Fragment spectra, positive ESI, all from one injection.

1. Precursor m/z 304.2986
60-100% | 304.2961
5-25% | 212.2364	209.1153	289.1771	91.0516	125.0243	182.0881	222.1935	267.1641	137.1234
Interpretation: Tentatively Benzododecinium, CCCCCCCCCCCC[N+](C)(C)Cc1ccccc1 or a related isomer (C21H38N, [M]+). Eluted at 335 s.

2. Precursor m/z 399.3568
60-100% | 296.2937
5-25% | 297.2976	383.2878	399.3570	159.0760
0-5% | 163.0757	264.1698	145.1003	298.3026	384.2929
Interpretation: Likely pendecamaine, CCCCCCCCCCCCCCCC(=O)NCCC[N+](C)(C)CC(=O)[O-] or a close isomer (C23H46N2O3, [M+H]+). Eluted at 345 s.
Ranked candidates for C23H46N2O3 [M+H]+: 76% pendecamaine, CCCCCCCCCCCCCCCC(=O)NCCC[N+](C)(C)CC(=O)[O-]; 24% not listed
Fragment ions: 159.0760 C6H11N2O3+; 296.2937 C19H38NO+; 399.3570 precursor

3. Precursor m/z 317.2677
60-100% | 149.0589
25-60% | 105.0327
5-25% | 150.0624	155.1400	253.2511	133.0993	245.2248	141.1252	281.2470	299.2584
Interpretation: Tentative composition C18H37O4+. Eluted at 334 s.

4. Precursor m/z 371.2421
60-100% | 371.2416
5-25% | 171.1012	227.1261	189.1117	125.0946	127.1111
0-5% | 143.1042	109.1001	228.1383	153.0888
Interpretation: Tentative composition C20H35O6+. A better scan would help confirm this. Eluted at 331 s.
Fragment ions: 109.1001 C8H13+; 125.0946 C8H13O+; 127.1111 C8H15O+; 143.1042 C8H15O2+; 153.0888 C9H13O2+; 171.1012 C9H15O3+; 189.1117 C9H17O4+; 227.1261 C12H19O4+; 371.2416 precursor

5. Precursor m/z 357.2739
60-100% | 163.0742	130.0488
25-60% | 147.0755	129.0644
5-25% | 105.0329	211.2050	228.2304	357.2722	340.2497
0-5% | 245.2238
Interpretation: Likely Gln-C14:0, CCCCCCCCCCCCCC(=O)NC(CCC(N)=O)C(=O)O or a close isomer (C19H36N2O4, [M+H]+). Eluted at 335 s.
Ranked candidates for C19H36N2O4 [M+H]+: 42% Gln-C14:0, CCCCCCCCCCCCCC(=O)NC(CCC(N)=O)C(=O)O; 58% not listed
Fragment ions: 105.0329 C7H5O+; 129.0644 C5H9N2O2+; 130.0488 C5H8NO3+; 147.0755 C5H11N2O3+; 163.0742 C10H11O2+; 211.2050 C14H27O+; 228.2304 C14H30NO+; 340.2497 C19H34NO4+ (NH3 lost); 357.2722 precursor

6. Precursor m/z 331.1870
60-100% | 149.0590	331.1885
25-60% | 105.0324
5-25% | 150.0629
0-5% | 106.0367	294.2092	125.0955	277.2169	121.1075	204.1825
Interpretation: Tentatively 2-(2-heptoxyethoxy)ethyl benzoate, CCCCCCCOCCOCCOC(=O)c1ccccc1 (C18H28O4, [M+Na]+). Eluted at 344 s.
Ranked candidates for C18H28O4 [M+Na]+: 54% 2-(2-heptoxyethoxy)ethyl benzoate, CCCCCCCOCCOCCOC(=O)c1ccccc1; 46% not listed
Fragment ions: 105.0324 C7H5O+; 149.0590 C9H9O2+; 331.1885 precursor

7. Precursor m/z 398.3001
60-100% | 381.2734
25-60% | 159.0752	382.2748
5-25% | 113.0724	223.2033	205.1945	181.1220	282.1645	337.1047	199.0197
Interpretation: Tentative composition C21H40N3O4+. Eluted at 330 s.
Fragment ions: 159.0752 C6H11N2O3+; 181.1220 C11H17O2+; 205.1945 C15H25+; 223.2033 C15H27O+; 381.2734 C21H37N2O4+ (NH3 lost)

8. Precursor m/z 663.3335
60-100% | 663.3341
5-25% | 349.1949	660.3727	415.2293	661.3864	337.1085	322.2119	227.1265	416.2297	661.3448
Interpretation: Likely formula C33H52O12 ([M+Na]+, ion C33H52NaO12+). This ion alone may not settle the call. Eluted at 333 s.

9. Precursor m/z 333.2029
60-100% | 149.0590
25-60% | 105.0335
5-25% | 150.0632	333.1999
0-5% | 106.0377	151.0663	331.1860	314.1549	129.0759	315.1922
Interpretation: Tentative composition C20H29O4+. A better scan would help confirm this. Eluted at 337 s.
Fragment ions: 105.0335 C7H5O+; 149.0590 C9H9O2+

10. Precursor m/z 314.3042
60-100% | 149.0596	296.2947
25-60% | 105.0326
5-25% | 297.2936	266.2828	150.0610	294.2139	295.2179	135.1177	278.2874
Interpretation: Ion formula C19H40NO2+; adduct and structure open. Eluted at 336 s.

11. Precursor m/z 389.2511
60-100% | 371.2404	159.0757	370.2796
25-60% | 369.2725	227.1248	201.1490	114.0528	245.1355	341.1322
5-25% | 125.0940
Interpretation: Ion formula C20H37O7+; adduct and structure open. A better scan would help confirm this. Some main peaks are unassigned, so the spectrum may be mixed. Eluted at 331 s.

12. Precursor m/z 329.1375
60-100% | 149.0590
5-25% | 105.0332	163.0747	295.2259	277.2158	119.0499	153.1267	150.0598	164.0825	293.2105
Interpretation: Likely formula C19H20O5 ([M+H]+, ion C19H21O5+). Eluted at 341 s.
Fragment ions: 105.0332 C7H5O+; 119.0499 C8H7O+; 149.0590 C9H9O2+; 163.0747 C10H11O2+

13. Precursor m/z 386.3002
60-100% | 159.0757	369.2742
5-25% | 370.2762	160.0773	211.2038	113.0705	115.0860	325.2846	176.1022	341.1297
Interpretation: Likely formula C20H39N3O4 ([M+H]+, ion C20H40N3O4+). A better scan would help confirm this. Eluted at 332 s.
Fragment ions: 113.0705 C5H9N2O+; 115.0860 C5H11N2O+; 159.0757 C6H11N2O3+; 176.1022 C6H14N3O3+; 211.2038 C14H27O+; 325.2846 C19H37N2O2+ (CH3NO2 lost); 369.2742 C20H37N2O4+ (NH3 lost)

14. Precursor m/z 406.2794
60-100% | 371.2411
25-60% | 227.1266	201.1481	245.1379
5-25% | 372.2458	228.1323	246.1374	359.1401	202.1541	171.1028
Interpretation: Tentative composition C20H40NO7+. Eluted at 331 s.
Fragment ions: 201.1481 C11H21O3+; 245.1379 C12H21O5+; 371.2411 C20H35O6+ (H2O + NH3 lost)

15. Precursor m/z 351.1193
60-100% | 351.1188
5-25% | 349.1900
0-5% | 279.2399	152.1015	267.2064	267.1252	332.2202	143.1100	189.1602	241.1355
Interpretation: Ion formula C19H20NaO5+; adduct and structure open. This ion alone may not settle the call. Eluted at 343 s.

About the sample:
Source: Homo sapiens
Mass spectrometer: maXis
Preparation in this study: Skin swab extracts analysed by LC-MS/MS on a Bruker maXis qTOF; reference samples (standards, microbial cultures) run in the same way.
Material: skin swab
Title: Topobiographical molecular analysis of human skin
